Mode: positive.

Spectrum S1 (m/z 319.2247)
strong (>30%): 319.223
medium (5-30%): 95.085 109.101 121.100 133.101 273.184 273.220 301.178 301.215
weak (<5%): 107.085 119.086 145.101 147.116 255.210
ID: Precursor loses H2O to 301.215, CH2O2 to 273.220, C2H6O to 273.184, CH2O2 + H2O to 255.210. Small ions: 145.101 C11H13+, 133.101 C10H13+, 119.086 C9H11+, 109.101 C8H13+, 107.085 C8H11+, 95.085 C7H11+. Eluted at 620 s.

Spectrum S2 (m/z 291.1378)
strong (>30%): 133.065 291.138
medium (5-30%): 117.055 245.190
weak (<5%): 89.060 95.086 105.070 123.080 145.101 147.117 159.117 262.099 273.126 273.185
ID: Tentative composition C20H19O2+. Confidence 0.58. Eluted at 619 s.
Peak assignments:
- 291.138: C20H19O2+ precursor
- 133.065: C9H9O+ (loss of C11H10O)

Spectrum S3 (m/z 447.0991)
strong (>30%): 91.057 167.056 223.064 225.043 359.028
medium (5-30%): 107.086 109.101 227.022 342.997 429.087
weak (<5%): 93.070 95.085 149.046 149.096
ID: Likely siloxane background ion. Confidence 0.95. Eluted at 615 s.

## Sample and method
Source given for the study: environmental samples
Mass spectrometer: Q Exactive
Extract: solid phase extraction (PPL), methanol
Method: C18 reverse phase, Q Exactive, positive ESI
Setting: oxycline
Material: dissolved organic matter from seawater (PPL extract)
Data set: Lab ETNP 2017 and 2018
